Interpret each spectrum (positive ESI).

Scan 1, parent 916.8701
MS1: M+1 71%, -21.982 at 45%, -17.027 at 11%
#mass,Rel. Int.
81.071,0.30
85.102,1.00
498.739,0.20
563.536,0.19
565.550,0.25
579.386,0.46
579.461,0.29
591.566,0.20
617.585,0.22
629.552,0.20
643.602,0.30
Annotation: Tentative composition C59H114NO5+. This scan alone may not settle the call. Elutes at 17.3 min. CE 25.

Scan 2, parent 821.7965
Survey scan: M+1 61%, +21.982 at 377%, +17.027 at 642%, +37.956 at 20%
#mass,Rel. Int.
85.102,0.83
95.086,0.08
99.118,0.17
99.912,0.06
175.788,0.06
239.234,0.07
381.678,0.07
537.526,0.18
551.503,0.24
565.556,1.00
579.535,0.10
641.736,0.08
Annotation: The ion is C53H105O5+. Elutes at 17.3 min. CE 25.

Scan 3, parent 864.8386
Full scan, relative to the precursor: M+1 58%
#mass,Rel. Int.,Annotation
83.086,0.19,C6H11+
85.102,0.68,C6H13+
97.102,0.14,C7H13+
99.117,0.11,C7H15+
402.751,0.11,
438.119,0.12,
554.966,0.10,
565.557,0.66,C37H73O3+
577.520,0.20,
591.572,1.00,
729.123,0.11,
Annotation: The ion is C55H110NO5+. Likely class: Glycerolipids. Elutes at 17.3 min. CE 25.

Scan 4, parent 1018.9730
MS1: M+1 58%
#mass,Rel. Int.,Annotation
85.102,0.06,C6H13+
102.128,1.00,
Annotation: Tentative composition C65H128NO6+. Elutes at 17.3 min. CE 25.

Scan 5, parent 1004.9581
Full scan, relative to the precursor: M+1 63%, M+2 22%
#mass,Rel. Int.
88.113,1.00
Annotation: Tentative composition C64H126NO6+. Likely class: Glycerolipids. Elutes at 17.3 min. CE 25.

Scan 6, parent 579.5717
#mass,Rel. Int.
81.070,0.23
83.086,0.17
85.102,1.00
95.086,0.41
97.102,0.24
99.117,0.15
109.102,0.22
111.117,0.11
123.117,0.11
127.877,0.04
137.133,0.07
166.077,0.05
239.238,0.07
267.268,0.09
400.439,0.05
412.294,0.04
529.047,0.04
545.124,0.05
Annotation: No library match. Formula candidates: C38H75O3+, score 0.93. The first would be C38H74O3 as [M+H]+. If C38H75O3+: assigned ions: 239.238 C16H31O+, 137.133 C10H17+, 123.117 C9H15+, 111.117 C8H15+, 109.102 C8H13+, 99.117 C7H15+, 97.102 C7H13+, 95.086 C7H11+, 85.102 C6H13+, 83.086 C6H11+, 81.070 C6H9+. The spectrum may be mixed. Elutes at 17.3 min. CE 25.

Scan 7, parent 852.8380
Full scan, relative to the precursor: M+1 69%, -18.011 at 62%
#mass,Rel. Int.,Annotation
81.071,0.08,C6H9+
85.102,0.74,C6H13+
87.870,0.07,
95.086,0.15,C7H11+
99.117,0.14,C7H15+
109.101,0.09,C8H13+
113.133,0.09,C8H17+
186.227,0.07,
253.294,0.07,
551.532,0.24,
565.542,0.24,
579.576,1.00,C38H75O3+
795.511,0.09,
Annotation: Tentative composition C54H110NO5+. Elutes at 17.3 min. CE 25.

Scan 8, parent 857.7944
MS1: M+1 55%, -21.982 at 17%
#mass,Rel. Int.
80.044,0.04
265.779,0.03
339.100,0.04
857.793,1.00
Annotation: Tentative composition C54H106NaO5+. Another ion of the same compound would help confirm this. Elutes at 17.4 min. CE 25.

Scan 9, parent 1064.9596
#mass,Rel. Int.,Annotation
79.055,0.16,C6H7+
81.071,0.47,C6H9+
83.086,0.27,C6H11+
85.102,0.14,C6H13+
93.070,0.15,C7H9+
95.086,0.60,C7H11+
97.102,0.27,C7H13+
105.070,0.14,C8H9+
109.102,0.35,C8H13+
119.086,0.15,C9H11+
121.102,0.22,C9H13+
123.117,0.17,C9H15+
131.086,0.14,C10H11+
135.117,0.24,C10H15+
145.101,0.16,C11H13+
159.117,0.15,C12H15+
341.283,0.29,
653.550,0.40,
679.568,0.35,C45H75O4+
689.644,1.00,
765.674,0.35,
791.684,0.22,C52H89NO4+•
Annotation: The ion is C69H126NO6+. Likely class: Glycerolipids. Elutes at 17.4 min. CE 25.

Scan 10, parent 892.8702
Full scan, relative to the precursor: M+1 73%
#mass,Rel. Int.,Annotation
81.071,0.07,C6H9+
83.086,0.13,C6H11+
85.102,0.78,C6H13+
95.086,0.08,C7H11+
97.102,0.14,C7H13+
99.117,0.13,C7H15+
109.102,0.08,C8H13+
111.117,0.07,C8H15+
113.133,0.09,C8H17+
123.117,0.05,C9H15+
127.148,0.04,C9H19+
141.164,0.04,C10H21+
537.525,0.14,C35H69O3+
563.538,0.06,
565.556,0.42,C37H73O3+
591.571,0.10,
593.589,0.10,C39H77O3+
605.551,0.24,
619.603,1.00,
633.583,0.10,
Annotation: The ion is C57H114NO5+. Likely class: Glycerolipids. Elutes at 17.4 min. CE 25.

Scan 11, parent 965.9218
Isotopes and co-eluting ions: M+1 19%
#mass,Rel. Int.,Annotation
81.071,0.40,C6H9+
83.086,0.34,C6H11+
85.102,0.33,C6H13+
95.086,0.52,C7H11+
96.090,0.23,
97.102,0.31,C7H13+
109.102,0.31,C8H13+
123.117,0.21,C9H15+
553.508,0.24,
578.525,0.39,
579.528,0.52,
580.535,0.49,C36H70NO4+
581.542,0.46,
582.541,0.20,
662.615,0.26,
663.625,0.48,
664.625,0.58,C42H82NO4+
665.637,0.55,
666.637,0.43,
690.649,0.39,
691.651,0.97,
692.654,1.00,
Annotation: The ion is C60H121N2O6+. Another ion of the same compound would help confirm this. Elutes at 17.5 min. CE 25.

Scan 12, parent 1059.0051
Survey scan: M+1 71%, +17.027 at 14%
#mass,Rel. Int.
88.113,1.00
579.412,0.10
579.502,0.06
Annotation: Tentative composition C68H132NO6+. Elutes at 17.5 min. CE 25.

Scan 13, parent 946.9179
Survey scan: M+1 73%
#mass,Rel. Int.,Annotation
81.071,0.15,C6H9+
83.086,0.49,C6H11+
85.102,0.67,C6H13+
95.086,0.29,C7H11+
97.102,0.64,C7H13+
99.118,0.10,C7H15+
109.102,0.13,C8H13+
111.117,0.28,C8H15+
123.117,0.12,C9H15+
125.133,0.13,C9H17+
230.187,0.07,
535.505,0.06,
537.534,0.06,
563.541,0.57,C37H71O3+
591.567,0.14,
619.602,0.08,
647.633,0.32,
659.595,0.11,
661.610,0.31,
673.650,1.00,
675.663,0.07,
687.620,0.09,
Annotation: The ion is C61H120NO5+. Likely class: Glycerolipids. Elutes at 17.6 min. CE 25.

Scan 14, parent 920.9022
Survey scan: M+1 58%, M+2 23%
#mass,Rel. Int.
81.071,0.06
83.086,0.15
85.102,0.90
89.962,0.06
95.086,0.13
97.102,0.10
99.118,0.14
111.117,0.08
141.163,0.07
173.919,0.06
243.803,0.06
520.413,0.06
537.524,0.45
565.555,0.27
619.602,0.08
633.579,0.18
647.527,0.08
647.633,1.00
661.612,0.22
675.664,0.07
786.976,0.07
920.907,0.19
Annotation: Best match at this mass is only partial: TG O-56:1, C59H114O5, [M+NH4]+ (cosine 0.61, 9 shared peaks). No confident formula. Low-mass fragments fit 111.117 C8H15+, 99.118 C7H15+, 97.102 C7H13+, 95.086 C7H11+, 85.102 C6H13+, 83.086 C6H11+, 81.071 C6H9+. Elutes at 17.6 min. CE 25.

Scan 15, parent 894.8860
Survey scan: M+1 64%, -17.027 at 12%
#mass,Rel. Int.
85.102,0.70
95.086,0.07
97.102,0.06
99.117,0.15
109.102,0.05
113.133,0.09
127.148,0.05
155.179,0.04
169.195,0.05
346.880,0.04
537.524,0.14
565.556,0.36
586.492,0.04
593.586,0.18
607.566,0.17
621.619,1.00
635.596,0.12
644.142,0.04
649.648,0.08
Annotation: The ion is C57H116NO5+. Elutes at 17.6 min. CE 25.

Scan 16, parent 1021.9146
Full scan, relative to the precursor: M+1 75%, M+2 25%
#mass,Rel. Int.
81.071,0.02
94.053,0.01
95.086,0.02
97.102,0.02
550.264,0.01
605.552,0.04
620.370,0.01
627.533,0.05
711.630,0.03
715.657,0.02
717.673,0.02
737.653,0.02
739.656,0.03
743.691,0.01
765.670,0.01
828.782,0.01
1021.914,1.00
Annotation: The ion is C65H122NaO6+. Elutes at 17.6 min. CE 25.

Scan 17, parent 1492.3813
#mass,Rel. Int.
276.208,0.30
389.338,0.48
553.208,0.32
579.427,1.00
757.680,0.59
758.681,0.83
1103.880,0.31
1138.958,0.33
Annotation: Tentative composition C102H180NaO4+. Another ion of the same compound would help confirm this. Some main peaks are unassigned, so the spectrum may be mixed. Elutes at 17.6 min. CE 25.

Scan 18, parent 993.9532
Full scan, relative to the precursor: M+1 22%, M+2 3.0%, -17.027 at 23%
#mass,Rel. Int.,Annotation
81.071,0.47,C6H9+
83.086,0.46,C6H11+
85.102,0.35,C6H13+
95.086,0.79,C7H11+
97.102,0.57,C7H13+
109.102,0.50,C8H13+
578.523,0.40,
579.525,0.61,
580.532,0.53,C36H70NO4+
581.539,0.62,
582.544,0.35,
606.550,0.25,
607.552,0.43,
608.560,0.33,
690.643,0.36,
691.651,0.98,
692.656,1.00,
693.669,0.56,
694.669,0.49,
718.673,0.37,
719.683,0.82,
720.687,0.82,
Annotation: The ion is C62H125N2O6+. Another ion of the same compound would help confirm this. Elutes at 17.7 min. CE 25.

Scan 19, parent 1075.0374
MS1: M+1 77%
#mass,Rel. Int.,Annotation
85.102,0.05,C6H13+
102.128,1.00,
Annotation: Tentative composition C69H136NO6+. Elutes at 17.7 min. CE 25.

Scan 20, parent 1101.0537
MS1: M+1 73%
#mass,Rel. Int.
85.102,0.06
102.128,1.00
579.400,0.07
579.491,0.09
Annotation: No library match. No confident formula. Low-mass fragments fit 102.128 C6H16N+, 85.102 C6H13+. Elutes at 17.7 min. CE 25.

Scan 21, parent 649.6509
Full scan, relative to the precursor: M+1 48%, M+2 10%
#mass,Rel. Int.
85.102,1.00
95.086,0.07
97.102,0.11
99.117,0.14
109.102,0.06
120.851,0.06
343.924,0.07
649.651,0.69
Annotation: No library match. Formula candidates: C43H85O3+, score 0.80. The first would be C43H84O3 as [M+H]+. If C43H85O3+: assigned ions: 109.102 C8H13+, 99.117 C7H15+, 97.102 C7H13+, 95.086 C7H11+, 85.102 C6H13+. Elutes at 17.8 min. CE 25.

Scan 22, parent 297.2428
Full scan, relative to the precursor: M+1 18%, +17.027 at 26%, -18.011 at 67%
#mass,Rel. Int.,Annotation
81.071,0.27,C6H9+
83.086,0.20,C6H11+
85.102,0.22,C6H13+
95.086,0.28,C7H11+
97.102,0.11,C7H13+
109.102,0.25,C8H13+ (C10H20O3 lost)
121.102,0.24,C9H13+ (C9H20O3 lost)
123.117,0.11,C9H15+ (C9H18O3 lost)
133.101,0.09,C10H13+ (C8H20O3 lost)
135.117,0.10,C10H15+ (C8H18O3 lost)
137.133,0.10,C10H17+ (C8H16O3 lost)
161.133,0.11,C12H17+ (C6H16O3 lost)
169.159,0.12,
183.176,0.11,C12H23O+ (C6H10O2 lost)
230.103,0.14,
243.210,0.17,
251.236,0.23,
261.222,0.21,C18H29O+ (2 H2O lost)
279.232,1.00,
297.244,0.18,C18H33O3+ precursor
Annotation: The ion is C18H33O3+. Elutes at 17.8 min. CE 25.

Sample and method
Sample origin: Homo sapiens
Acquired on: Thermo Q Exactive Orbitrap
Sample: material: renal cancer cells; strain: RCC4; genotype: STBD1 knockdown (shSTBD1); medium: DMEM with 10% fetal bovine serum; extract: methanol-chloroform lipid extraction; method: positive ion mode
Dataset: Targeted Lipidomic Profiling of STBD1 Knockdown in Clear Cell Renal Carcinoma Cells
